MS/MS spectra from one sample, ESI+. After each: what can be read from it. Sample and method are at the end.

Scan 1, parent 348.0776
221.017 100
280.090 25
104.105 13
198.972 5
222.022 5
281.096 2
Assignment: Fragments with one fitting formula: 104.105 C5H14NO+. Ranked ion formulas (unconfirmed): C18H16ClFNO3+ (score 0.10, explains 100%). Observed at 0.3 min.

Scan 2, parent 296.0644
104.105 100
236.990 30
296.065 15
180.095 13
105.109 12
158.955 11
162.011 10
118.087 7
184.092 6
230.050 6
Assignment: Losses from the precursor: C3H9N to 236.990. Fragments with one fitting formula: 104.105 C5H14NO+. Observed at 0.3 min.

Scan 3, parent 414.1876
184.073 100
311.158 36 C13H28O6P+
171.075 31 C5H16O4P+
414.182 16 C16H33NO9P+ (precursor)
156.062 13
257.080 13
239.140 11 C10H24O4P+
123.078 11
247.142 10 C12H24O3P+
293.153 9
Assignment: Tentatively the lipid LPC 8:1;O2 (C16H32NO9P, [M+H]+). A better scan would help confirm this. Observed at 2.3 min.

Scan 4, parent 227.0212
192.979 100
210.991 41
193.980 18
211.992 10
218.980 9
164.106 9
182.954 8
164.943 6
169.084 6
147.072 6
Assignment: Reads as inorganic or metal-containing ion. Observed at 2.5 min.

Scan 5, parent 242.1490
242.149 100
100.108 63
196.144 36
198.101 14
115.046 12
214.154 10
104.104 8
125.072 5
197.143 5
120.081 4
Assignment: Losses from the precursor: CO to 214.154, CH2O2 to 196.144. Fragments with one fitting formula: 120.081 C8H10N+. Observed at 2.6 min.

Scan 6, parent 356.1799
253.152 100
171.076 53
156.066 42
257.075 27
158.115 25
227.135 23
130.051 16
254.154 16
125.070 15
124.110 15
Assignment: Losses from the precursor: C5H7NO3 to 227.135. Ranked ion formulas (unconfirmed): C16H26N3O6+ (score 0.15, explains 77%). Observed at 2.6 min.

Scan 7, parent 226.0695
164.070 100 C9H10NO2+ (loss of CH2O3)
162.056 51
134.060 42 C8H8NO+ (loss of C2H4O4)
208.059 28 C10H10NO4+ (loss of H2O)
180.062 23
165.070 20
136.076 19 C8H10NO+ (loss of C2H2O4)
148.040 14
108.080 12 C7H10N+
135.061 11
Assignment: Likely formula C10H11NO5 ([M+H]+, ion C10H12NO5+). Observed at 2.6 min.

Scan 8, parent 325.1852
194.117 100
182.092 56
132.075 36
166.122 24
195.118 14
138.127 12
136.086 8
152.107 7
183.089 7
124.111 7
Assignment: Fragments with one fitting formula: 152.107 C9H14NO+, 138.127 C9H16N+. Ranked ion formulas (unconfirmed): C15H25N4O4+ (score 0.16, explains 82%). Observed at 2.7 min.

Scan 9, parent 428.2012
325.173 100 C14H30O6P+
171.076 69 C5H16O4P+
257.078 50 C8H18O7P+
253.153 34 C11H26O4P+
428.203 32 C17H35NO9P+ (precursor)
230.138 26 C11H20NO4+
326.180 23
307.166 18 C14H28O5P+
156.066 17 C7H10NO3+
196.131 12 C11H18NO2+
Assignment: Tentatively the lipid LPC 9:1;O2 (C17H34NO9P, [M+H]+). A better scan would help confirm this. Observed at 2.7 min.

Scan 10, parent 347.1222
241.097 100 C14H13N2O2+
226.085 57 C14H12NO2+
287.103 50 C15H15N2O4+ (loss of C2H4O2)
301.116 49 C16H17N2O4+ (loss of CH2O2)
256.097 47 C15H14NO3+ (loss of C2H5NO3)
227.085 46
208.060 42 C10H10NO4+
242.098 36
138.053 33 C7H8NO2+
319.131 29
Assignment: Tentative composition C17H19N2O6+. Observed at 2.7 min.

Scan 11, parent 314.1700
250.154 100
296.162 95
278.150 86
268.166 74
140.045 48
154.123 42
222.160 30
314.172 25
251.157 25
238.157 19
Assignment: Likely formula C14H23N3O5 ([M+H]+, ion C14H24N3O5+). Observed at 2.8 min.

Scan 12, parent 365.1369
241.098 100
226.086 99 C14H12NO2+
287.101 97 C15H15N2O4+ (loss of C2H6O3)
347.123 82 C17H19N2O6+ (loss of H2O)
301.117 66 C16H17N2O4+ (loss of CH2O2 + H2O)
138.055 54 C7H8NO2+
256.097 50 C15H14NO3+
166.049 49 C8H8NO3+
284.091 48 C16H14NO4+ (loss of CH7NO3)
268.095 42 C16H14NO3+ (loss of CH7NO4)
Assignment: Tentative composition C17H21N2O7+. This ion alone may not settle the call. Observed at 2.8 min.

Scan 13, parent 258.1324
152.070 100 C8H10NO2+
138.055 77 C7H8NO2+
180.065 37 C9H10NO3+ (loss of C3H10O2)
124.076 34 C7H10NO+
137.057 17 C8H9O2+
198.074 15 C9H12NO4+ (loss of C3H8O)
110.056 15
109.063 15 C7H9O+
135.046 14
153.066 10
Assignment: Tentative composition C12H20NO5+. Observed at 2.8 min.
Possible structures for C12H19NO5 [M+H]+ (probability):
CC(C)OC(=O)CCC1(C(=O)O)CCC(=O)NC1: 0.21
CCOC(=O)C(C1=NCCC1)=C(O)C(OC)OC: 0.07
CC(=O)NC1C(O)CC(C(=O)O)=CC1OC(C)C: 0.03
something else: 0.69

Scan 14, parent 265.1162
205.096 100 C11H13N2O2+ (loss of C2H4O2)
177.102 33 C10H13N2O+ (loss of C3H4O3)
247.113 20
206.094 18
120.083 7
163.080 6
117.064 5 C4H9N2O2+
135.093 4
178.094 4
224.112 4
Assignment: Tentative composition C13H17N2O4+. Observed at 2.9 min.

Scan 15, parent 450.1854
391.113 100 C14H25NaO9P+ (loss of C3H9N)
267.121 26 C14H19O5+
276.132 22
146.979 21
104.105 19 C5H14NO+
392.111 16
245.142 15
268.115 11 C11H19NNaO5+
347.089 9
189.109 7
Assignment: Probably LPC 9:1;O2, C17H34NO9P, as [M+Na]+. Observed at 2.9 min.

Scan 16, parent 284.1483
266.138 100 C14H20NO4+ (loss of H2O)
238.143 24 C13H20NO3+ (loss of CH2O2)
267.140 19
154.049 18 C7H8NO3+
128.032 16
196.132 13 C11H18NO2+ (loss of C3H4O3)
224.121 10
268.980 7
121.099 6 C9H13+
137.098 6
Assignment: Tentative composition C14H22NO5+. Observed at 3.1 min.

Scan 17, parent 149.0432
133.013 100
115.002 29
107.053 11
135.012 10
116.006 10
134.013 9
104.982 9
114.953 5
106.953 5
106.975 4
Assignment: Tentative composition C4H6N4NaO+. A better scan would help confirm this. Observed at 3.1 min.

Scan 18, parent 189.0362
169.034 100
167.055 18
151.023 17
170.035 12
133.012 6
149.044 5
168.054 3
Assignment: Tentative composition C5H10NaO6+. This ion alone may not settle the call. Much of the strong signal is not assigned to this ion. Observed at 3.2 min.

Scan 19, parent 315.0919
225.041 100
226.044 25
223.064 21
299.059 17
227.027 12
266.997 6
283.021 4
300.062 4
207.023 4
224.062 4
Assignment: Reads as siloxane background ion. Observed at 3.2 min.

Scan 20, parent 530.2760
339.226 100
293.224 74
229.114 49
208.060 45
340.240 45
321.221 45
351.234 43
243.140 41 C13H23O2S+
333.220 40
482.256 39 C25H40NO6S+ (loss of CH4O2)
Assignment: Tentative composition C26H44NO8S+. Observed at 3.2 min.

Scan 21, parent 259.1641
223.144 100 C12H19N2O2+ (loss of 2 H2O)
154.122 64 C9H16NO+
180.136 39 C11H18NO+ (loss of CH5NO3)
172.129 31
137.098 25
198.147 22 C11H20NO2+ (loss of CH3NO2)
224.141 19
163.076 19
155.124 18
180.102 14 C10H14NO2+ (loss of C2H9NO2)
Assignment: Likely formula C12H22N2O4 ([M+H]+, ion C12H23N2O4+). A better scan would help confirm this. Observed at 3.3 min.

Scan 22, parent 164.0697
136.074 100 C8H10NO+ (loss of CO)
108.078 11
137.078 8
151.025 6
140.061 4
133.012 3
108.045 2
149.043 2
Assignment: Tentative composition C9H10NO2+. A better scan would help confirm this. Observed at 3.3 min.

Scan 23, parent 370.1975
184.070 100 C5H15NO4P+
104.102 19
124.996 14
187.135 10
251.122 6
185.087 6
291.160 5
267.105 5
195.098 5
192.112 5
Assignment: Tentative composition C15H33NO7P+. Observed at 3.4 min.

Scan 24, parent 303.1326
257.129 100 C15H17N2O2+ (loss of CH2O2)
243.110 70 C14H15N2O2+ (loss of C2H4O2)
258.117 67
241.098 39 C14H13N2O2+ (loss of C2H6O2)
215.081 33 C12H11N2O2+ (loss of C4H8O2)
229.129 33
228.094 27
230.122 26
256.093 24 C15H14NO3+ (loss of CH5NO)
285.120 24 C16H17N2O3+ (loss of H2O)
Assignment: Likely formula C16H18N2O4 ([M+H]+, ion C16H19N2O4+). Observed at 3.4 min.

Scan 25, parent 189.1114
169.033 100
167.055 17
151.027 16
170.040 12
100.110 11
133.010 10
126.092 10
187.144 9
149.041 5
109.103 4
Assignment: Fragments with one fitting formula: 126.092 C7H12NO+, 100.110 C6H14N+. Observed at 3.5 min.

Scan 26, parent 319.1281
255.112 100 C15H15N2O2+ (loss of CH2O2 + H2O)
256.094 78 C15H14NO3+ (loss of CH5NO2)
227.115 33 C14H15N2O+ (loss of C2H4O4)
241.098 28
257.124 22
258.112 21 C15H16NO3+ (loss of CH3NO2)
213.101 20 C13H13N2O+
228.100 19 C14H14NO2+ (loss of C2H5NO3)
240.088 18
257.100 17
Assignment: Likely formula C16H18N2O5 ([M+H]+, ion C16H19N2O5+). Observed at 3.5 min.

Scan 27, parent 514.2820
335.233 100 C24H31O+
353.246 97
126.019 87 C5H4NO3+
460.253 75 C26H38NO4S+ (loss of 3 H2O)
208.066 74
182.078 63 C9H12NO3+
227.143 62
307.240 53
185.132 46 C14H17+
164.069 45 C9H10NO2+
Assignment: [M+H]+ of C26H43NO7S; a weak lead is CC(CCC(=O)NCCS(=O)(=O)O)C1CCC2C3C(O)CC4CC(=O)CCC4(C)C3CC(O)C12C or something close to it. Observed at 3.5 min.

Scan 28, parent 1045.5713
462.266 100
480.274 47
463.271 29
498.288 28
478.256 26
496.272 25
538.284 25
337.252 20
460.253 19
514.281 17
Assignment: Tentative composition C52H89N2O15S2+. This ion alone may not settle the call. Observed at 3.5 min.

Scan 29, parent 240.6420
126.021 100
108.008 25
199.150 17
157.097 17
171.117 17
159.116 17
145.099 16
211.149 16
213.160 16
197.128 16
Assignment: No confident match or formula. Observed at 3.8 min.

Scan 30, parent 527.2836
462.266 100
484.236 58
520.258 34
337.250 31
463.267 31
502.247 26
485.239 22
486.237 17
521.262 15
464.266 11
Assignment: Tentative composition C27H43O10+. A better scan would help confirm this. Observed at 3.9 min.

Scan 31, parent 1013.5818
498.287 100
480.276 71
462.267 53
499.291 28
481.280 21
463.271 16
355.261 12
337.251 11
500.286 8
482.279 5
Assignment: Tentative composition C52H89N2O13S2+. This ion alone may not settle the call. Observed at 3.9 min.

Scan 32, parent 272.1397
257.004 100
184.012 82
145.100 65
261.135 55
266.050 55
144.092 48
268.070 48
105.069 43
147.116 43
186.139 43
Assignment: Tentative composition C15H18N3O2+. A better scan would help confirm this. Much of the strong signal is not assigned to this ion. Observed at 3.9 min.

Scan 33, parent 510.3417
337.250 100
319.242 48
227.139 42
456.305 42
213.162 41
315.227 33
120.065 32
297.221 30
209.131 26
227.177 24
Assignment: Ion formula C28H48NO7+; adduct and structure open. Observed at 4.5 min.

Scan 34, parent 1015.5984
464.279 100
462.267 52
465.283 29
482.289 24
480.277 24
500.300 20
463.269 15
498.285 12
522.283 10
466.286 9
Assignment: Tentative composition C54H88NaO16+. This ion alone may not settle the call. Observed at 4.6 min.

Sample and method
Source given for the study: animalia
MS platform: maXis
Preparation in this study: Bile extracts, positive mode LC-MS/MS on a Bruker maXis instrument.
Method: positive mode LC-MS/MS, maXis
Material: bile
Project: Bile Extracts from over 1600 animals Positive mode
Accession: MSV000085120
